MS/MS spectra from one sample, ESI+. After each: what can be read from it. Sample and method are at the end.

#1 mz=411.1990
+++ (>25%): 411.1988 [C19H32NaO8+ (precursor)]
++ (5-25%): 231.0627	381.1879 [C18H30NaO7+]	203.0524 [C6H12NaO6+]	199.0368
+ (<5%): 213.0530	231.1362 [C13H20NaO2+]	179.1427 [C12H19O+]	85.0290 [C4H5O2+]	249.0776	249.1469 [C13H22NaO3+]	81.0704 [C6H9+]	367.1716	393.1875	107.0860	121.1021	109.1010	97.0287
Interpretation: Likely formula C19H32O8 ([M+Na]+, ion C19H32NaO8+). Confidence 0.97. Retention time: 3.4 min.

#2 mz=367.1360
+++ (>25%): 367.1351 [C16H24NaO8+ (precursor)]	170.1255	124.1204	123.1170 [C9H15+]	169.1222 [C10H17O2+]	203.0524 [C6H12NaO6+]
++ (5-25%): 152.1150	81.0704 [C6H9+]	188.1366	187.1329 [C10H19O3+]	82.0738	105.0703 [C8H9+]	151.1123 [C10H15O+]	96.0895	93.0704 [C7H9+]	95.0860 [C7H11+]	85.0288 [C4H5O2+]	133.1013 [C10H13+]
Interpretation: The ion is C16H24NaO8+. Confidence 1.00. Retention time: 3.4 min.

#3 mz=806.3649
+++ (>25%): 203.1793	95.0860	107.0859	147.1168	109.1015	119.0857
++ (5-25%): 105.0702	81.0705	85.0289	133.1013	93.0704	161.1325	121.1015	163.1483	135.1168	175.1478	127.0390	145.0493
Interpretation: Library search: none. No formula scored well. Low-mass fragments fit 163.1483 C12H19+, 161.1325 C12H17+, 147.1168 C11H15+, 135.1168 C10H15+, 133.1013 C10H13+, 127.0390 C6H7O3+, 121.1015 C9H13+, 119.0857 C9H11+, 109.1015 C8H13+, 107.0859 C8H11+, 105.0702 C8H9+, 95.0860 C7H11+, 93.0704 C7H9+, 85.0289 C4H5O2+, 81.0705 C6H9+. Retention time: 3.4 min.

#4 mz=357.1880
+++ (>25%): 357.1887 [C16H30NaO7+ (precursor)]
++ (5-25%): 195.0653 [C10H11O4+]
+ (<5%): 103.0546 [C8H7+]	209.1004	208.0969	104.0581	107.0494 [C7H7O+]	131.0495 [C9H7O+]	137.0597 [C8H9O2+]	85.0289 [C4H5O2+]	132.0525	141.0182 [C6H5O4+]	149.0599 [C9H9O2+]	79.0551 [C6H7+]	161.0602 [C10H9O2+]	177.0545 [C10H9O3+]	133.0652 [C9H9O+]	289.0867
Interpretation: Ion formula probably C16H30NaO7+. Another ion of the same compound would help confirm this. Confidence 0.57. Retention time: 3.4 min.

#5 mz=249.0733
+++ (>25%): 231.0626 [C11H12NaO4+]	199.0365
++ (5-25%): 249.0732 [C11H14NaO5+ (precursor)]	213.0521	203.0677 [C10H12NaO3+]
+ (<5%): 85.0290
Interpretation: [M+Na]+ of C11H14O5; best candidate, uncertain: Genipin, COC(=O)C1=COC(O)C2C(CO)=CCC12. Likely class: Prenol lipids. Confidence 0.58. Retention time: 3.5 min.
Possible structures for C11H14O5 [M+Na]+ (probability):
  Genipin, COC(=O)C1=COC(O)C2C(CO)=CCC12: 0.58
  COC(=O)C1=C2CCC(C)=C2C(O)OC1O: 0.07
  something else: 0.35

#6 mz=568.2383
+++ (>25%): 175.0753 [C11H11O2+]	167.0702 [C9H11O3+]	193.0859 [C11H13O3+]
++ (5-25%): 341.1381 [C20H21O5+]	187.0754 [C12H11O2+]	161.0596 [C10H9O2+]	353.1381	191.0702 [C11H11O3+]	272.0634	205.0857 [C12H13O3+]	85.0289 [C4H5O2+]	309.1115 [C19H17O4+]	273.0653	355.1534 [C21H23O5+]	133.0648 [C9H9O+]	271.0598 [C15H11O5+]	321.1122	137.0597 [C8H9O2+]
Interpretation: Tentatively COc1cc(C2Oc3c(OC)cc(C=CCO)cc3C2COC2OC(CO)C(O)C(O)C2O)cc(OC)c1O or a related isomer (C27H34O12, [M+NH4]+). Likely class: 2-arylbenzofuran flavonoids. Confidence 0.52. Retention time: 3.5 min.

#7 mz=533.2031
+++ (>25%): 167.0703 [C9H11O3+]	175.0753 [C11H11O2+]	357.1883	193.0859 [C11H13O3+]
++ (5-25%): 187.0754 [C12H11O2+]	341.1378 [C20H21O5+]	161.0597 [C10H9O2+]	191.0703 [C11H11O3+]	321.1118 [C20H17O4+]	199.0755 [C13H11O2+]	309.1118 [C19H17O4+]	353.1379 [C21H21O5+]	107.0495 [C7H7O+]	281.1169 [C18H17O3+]	85.0290 [C4H5O2+]	289.0859 [C19H13O3+]	533.2111	133.0647 [C9H9O+]
Interpretation: Tentatively COc1cc(C2Oc3c(OC)cc(C=CCO)cc3C2COC2OC(CO)C(O)C(O)C2O)cc(OC)c1O or a related isomer (C27H34O12, [M+H-H2O]+). Likely class: 2-arylbenzofuran flavonoids. Confidence 0.51. Retention time: 3.5 min.

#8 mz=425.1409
+++ (>25%): 425.1411 [C18H26NaO10+ (precursor)]	381.1517 [C17H26NaO8+]	210.0841	209.0808 [C11H13O4+]
++ (5-25%): 339.1416 [C15H24NaO7+]	178.0578	177.0547 [C10H9O3+]	196.0686	195.0652 [C10H11O4+]
+ (<5%): 177.0880 [C9H14NaO2+]	150.0634	149.0596 [C9H9O2+]	203.0522	407.2044	363.1414	192.0732	227.0521	209.0607
Interpretation: Likely formula C18H26O10 ([M+Na]+, ion C18H26NaO10+). A better scan would help confirm this. Confidence 0.87. Retention time: 3.5 min.

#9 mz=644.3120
+++ (>25%): 203.1793 [C15H23+]	95.0859 [C7H11+]	147.1167 [C11H15+]	107.0858 [C8H11+]	109.1014 [C8H13+]	81.0704 [C6H9+]	105.0702 [C8H9+]	119.0857 [C9H11+]
++ (5-25%): 133.1012 [C10H13+]	93.0703 [C7H9+]	161.1324 [C12H17+]	121.1013 [C9H13+]	163.1479 [C12H19+]	135.1168 [C10H15+]	123.1169 [C9H15+]	175.1481 [C13H19+]	221.1897 [C15H25O+]	91.0546 [C7H7+]
Interpretation: Ion formula probably C27H50NO16+. Another ion of the same compound would help confirm this. Confidence 0.73. Retention time: 3.6 min.

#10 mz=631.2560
+++ (>25%): 631.2565 [C27H44NaO15+ (precursor)]	455.2248 [C21H36NaO9+]	437.2142 [C21H34NaO8+]	261.1823 [C15H26NaO2+]
++ (5-25%): 235.0423 [C6H12NaO8+]	419.2036 [C21H32NaO7+]	439.2303 [C21H36NaO8+]	199.0213 [C6H8NaO6+]	233.0264 [C6H10NaO8+]	421.2202 [C21H34NaO7+]	613.2485 [C27H42NaO14+]	217.0320 [C6H10NaO7+]	155.0312 [C5H8NaO4+]	245.1874 [C15H26NaO+]	243.1716 [C15H24NaO+]
+ (<5%): 151.0003 [C5H4NaO4+]	215.0156 [C6H8NaO7+]	393.2255 [C20H34NaO6+]
Interpretation: Likely formula C27H44O15 ([M+Na]+, ion C27H44NaO15+). Confidence 0.89. Retention time: 3.6 min.

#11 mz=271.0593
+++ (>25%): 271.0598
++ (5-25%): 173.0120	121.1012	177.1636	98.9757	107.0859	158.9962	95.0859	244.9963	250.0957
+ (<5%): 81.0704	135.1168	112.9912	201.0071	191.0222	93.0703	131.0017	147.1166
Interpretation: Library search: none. No formula scored well. Low-mass fragments fit 93.0703 C7H9+, 81.0704 C6H9+. Retention time: 3.6 min.

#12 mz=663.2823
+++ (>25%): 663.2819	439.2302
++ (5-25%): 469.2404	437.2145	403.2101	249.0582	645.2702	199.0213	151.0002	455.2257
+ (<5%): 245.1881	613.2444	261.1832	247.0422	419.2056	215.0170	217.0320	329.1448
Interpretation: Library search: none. Tentative formulas, best first: C33H44N4NaO7S+, score 0.26. Retention time: 3.6 min.

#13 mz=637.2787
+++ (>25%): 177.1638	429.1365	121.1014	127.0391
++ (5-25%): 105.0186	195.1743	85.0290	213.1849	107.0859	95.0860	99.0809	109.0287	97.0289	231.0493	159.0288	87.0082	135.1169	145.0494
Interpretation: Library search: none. No formula scored well. Low-mass fragments fit 135.1169 C10H15+, 127.0391 C6H7O3+, 121.1014 C9H13+, 109.0287 C6H5O2+, 107.0859 C8H11+, 105.0186 C3H5O4+, 99.0809 C6H11O+, 97.0289 C5H5O2+, 95.0860 C7H11+, 87.0082 C3H3O3+, 85.0290 C4H5O2+. Retention time: 3.7 min.

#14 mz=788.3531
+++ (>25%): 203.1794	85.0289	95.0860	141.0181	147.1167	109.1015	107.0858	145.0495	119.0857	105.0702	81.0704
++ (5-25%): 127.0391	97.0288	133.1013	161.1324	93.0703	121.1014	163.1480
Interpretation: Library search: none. No formula scored well. Low-mass fragments fit 163.1480 C12H19+, 161.1324 C12H17+, 147.1167 C11H15+, 145.0495 C6H9O4+, 133.1013 C10H13+, 127.0391 C6H7O3+, 121.1014 C9H13+, 119.0857 C9H11+, 109.1015 C8H13+, 107.0858 C8H11+, 105.0702 C8H9+, 97.0288 C5H5O2+, 95.0860 C7H11+, 93.0703 C7H9+, 85.0289 C4H5O2+, 81.0704 C6H9+. Retention time: 3.7 min.

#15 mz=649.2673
+++ (>25%): 649.2676 [C27H46NaO16+ (precursor)]	439.2303 [C21H36NaO8+]
++ (5-25%): 455.2251 [C21H36NaO9+]	437.2145 [C21H34NaO8+]	261.1824 [C15H26NaO2+]	187.1481 [C14H19+]	631.2565 [C27H44NaO15+]	203.1429 [C14H19O+]	85.0290 [C4H5O2+]	235.0423 [C6H12NaO8+]	95.0862 [C7H11+]	199.0209 [C6H8NaO6+]	419.2058 [C21H32NaO7+]	201.1637 [C15H21+]	403.2091 [C21H32NaO6+]	119.0860 [C9H11+]	107.0857 [C8H11+]	145.1010 [C11H13+]
Interpretation: Ion formula probably C27H46NaO16+. A better scan would help confirm this. Confidence 0.79. Retention time: 3.7 min.

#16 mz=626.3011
+++ (>25%): 203.1793 [C15H23+]	107.0858 [C8H11+]	95.0859 [C7H11+]	147.1167 [C11H15+]	109.1014 [C8H13+]	105.0702 [C8H9+]	81.0704 [C6H9+]	119.0857 [C9H11+]	93.0703 [C7H9+]	133.1012 [C10H13+]
++ (5-25%): 161.1324 [C12H17+]	121.1013 [C9H13+]	135.1168 [C10H15+]	163.1480 [C12H19+]	123.1169 [C9H15+]	175.1481 [C13H19+]	91.0547 [C7H7+]	79.0548 [C6H7+]
Interpretation: Likely formula C27H44O15 ([M+NH4]+, ion C27H48NO15+). Confidence 0.77. Retention time: 3.7 min.

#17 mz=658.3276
+++ (>25%): 203.1793 [C15H23+]	147.1167 [C11H15+]	95.0859 [C7H11+]	107.0858 [C8H11+]	109.1014 [C8H13+]	105.0702 [C8H9+]	81.0704 [C6H9+]	119.0857 [C9H11+]
++ (5-25%): 133.1012 [C10H13+]	93.0703 [C7H9+]	161.1324 [C12H17+]	121.1013 [C9H13+]	135.1168 [C10H15+]	163.1480 [C12H19+]	123.1169 [C9H15+]	175.1480 [C13H19+]	221.1898 [C15H25O+]	91.0547 [C7H7+]
Interpretation: Ion formula probably C28H52NO16+. Confidence 0.50. Retention time: 3.7 min.

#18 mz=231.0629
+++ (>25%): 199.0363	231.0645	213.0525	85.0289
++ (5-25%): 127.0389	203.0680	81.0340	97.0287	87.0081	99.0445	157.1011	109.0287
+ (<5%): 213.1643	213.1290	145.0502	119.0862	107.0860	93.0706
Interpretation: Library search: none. Tentative formulas, best first: C6H16O7P+, score 0.65; C11H12NaO4+, score 0.24. Top candidate: [M+H]+ of C6H15O7P. Assuming C6H16O7P+: peaks explained: 213.0525 C6H14O6P+, 203.0680 C5H16O6P+, 199.0363 C5H12O6P+, 127.0389 C6H7O3+, 109.0287 C6H5O2+, 99.0445 C5H7O2+, 97.0287 C5H5O2+, 87.0081 C3H3O3+, 85.0289 C4H5O2+, 81.0340 C5H5O+. Mass differences fit H2O to 213.0525, CO to 203.0680, CH4O to 199.0363. Retention time: 3.8 min.

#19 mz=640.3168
+++ (>25%): 203.1793 [C15H23+]	147.1167 [C11H15+]	107.0858 [C8H11+]	95.0859 [C7H11+]	109.1014 [C8H13+]	105.0702 [C8H9+]	81.0704 [C6H9+]	119.0857 [C9H11+]	93.0703 [C7H9+]	133.1011 [C10H13+]	281.1743 [C16H25O4+]
++ (5-25%): 161.1323 [C12H17+]	121.1013 [C9H13+]	135.1167 [C10H15+]	123.1169 [C9H15+]	163.1479 [C12H19+]	175.1480 [C13H19+]	91.0546 [C7H7+]
Interpretation: Likely formula C28H46O15 ([M+NH4]+, ion C28H50NO15+). Another ion of the same compound would help confirm this. Confidence 0.72. Retention time: 3.8 min.

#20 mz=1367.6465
+++ (>25%): 85.0289 [C4H5O2+]	111.0443 [C6H7O2+]	187.1480 [C14H19+]	83.0497 [C5H7O+]	129.0546 [C6H9O3+]	97.0288 [C5H5O2+]	203.1431 [C14H19O+]	201.1636 [C15H21+]	239.0911 [C12H15O5+]	293.1227 [C12H21O8+]	225.0755 [C11H13O5+]
++ (5-25%): 467.3165 [C30H43O4+]	95.0495 [C6H7O+]	449.3041 [C30H41O3+]	115.0391 [C5H7O3+]	279.1071 [C11H19O8+]	95.0859 [C7H11+]	159.1167 [C12H15+]
Interpretation: Ion formula probably C64H103O31+. Confidence 0.86. Retention time: 3.8 min.

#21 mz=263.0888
+++ (>25%): 231.0626 [C11H12NaO4+]	199.0364
++ (5-25%): 263.0886 [C12H16NaO5+ (precursor)]	213.0520	203.0677 [C10H12NaO3+]	245.0781 [C12H14NaO4+]
Interpretation: Ion formula probably C12H16NaO5+. May be an in-source fragment. Confidence 0.86. Retention time: 3.8 min.

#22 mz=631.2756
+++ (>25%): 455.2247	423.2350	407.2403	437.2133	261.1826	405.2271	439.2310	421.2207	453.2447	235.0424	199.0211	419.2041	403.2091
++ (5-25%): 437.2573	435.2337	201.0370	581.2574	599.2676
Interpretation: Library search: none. Tentative formulas, best first: C28H48NaO12S+, score 0.38. Retention time: 3.8 min.

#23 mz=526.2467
+++ (>25%): 85.0289 [C4H5O2+]	219.0498 [C8H11O7+]	115.0392 [C5H7O3+]	289.0527	201.0393 [C8H9O6+]	97.0288 [C5H5O2+]	290.0560
++ (5-25%): 87.0081 [C3H3O3+]	105.0186 [C3H5O4+]	171.0285 [C7H7O5+]	163.0753 [C10H11O2+]	482.2462	245.0641	233.1165 [C14H17O3+]	260.1705
+ (<5%): 259.1673	287.0371	246.0667
Interpretation: Likely formula C22H36O13 ([M+NH4]+, ion C22H40NO13+). A better scan would help confirm this. Confidence 0.75. Retention time: 3.8 min.

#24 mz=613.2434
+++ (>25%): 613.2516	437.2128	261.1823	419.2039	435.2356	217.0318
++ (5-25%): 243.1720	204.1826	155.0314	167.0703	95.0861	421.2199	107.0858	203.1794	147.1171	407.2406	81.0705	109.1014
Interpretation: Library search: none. No formula scored well. Mass differences fit C6H8O6 to 437.2128. Low-mass fragments fit 147.1171 C11H15+, 109.1014 C8H13+, 107.0858 C8H11+, 95.0861 C7H11+, 81.0705 C6H9+. Retention time: 3.8 min.

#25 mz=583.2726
+++ (>25%): 583.2720 [C27H44NaO12+ (precursor)]	405.2243 [C21H34NaO6+]
++ (5-25%): 407.2401 [C21H36NaO6+]	81.0704 [C6H9+]	201.0368 [C6H10NaO6+]	203.0525 [C6H12NaO6+]	403.2088 [C21H32NaO6+]	105.0186 [C3H5O4+]	127.0391 [C6H7O3+]
+ (<5%): 423.2347 [C21H36NaO7+]	85.0290 [C4H5O2+]	177.0544 [C10H9O3+]	82.0736	109.0286 [C6H5O2+]	97.0289 [C5H5O2+]	87.0082 [C3H3O3+]	178.0586	137.1328 [C10H17+]
Interpretation: Ion formula probably C27H44NaO12+. Confidence 0.50. Retention time: 3.8 min.

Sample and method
Sample origin: Stachytarpheta cayennensis
MS platform: Q Exactive
Preparation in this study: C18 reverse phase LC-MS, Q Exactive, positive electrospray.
This injection: latitude and longitude as deposited: 21.64 N, 158.05 W; method: C18 reverse phase, positive mode, Q Exactive; material: plant; extract: methanol-water (4:1)
Dataset: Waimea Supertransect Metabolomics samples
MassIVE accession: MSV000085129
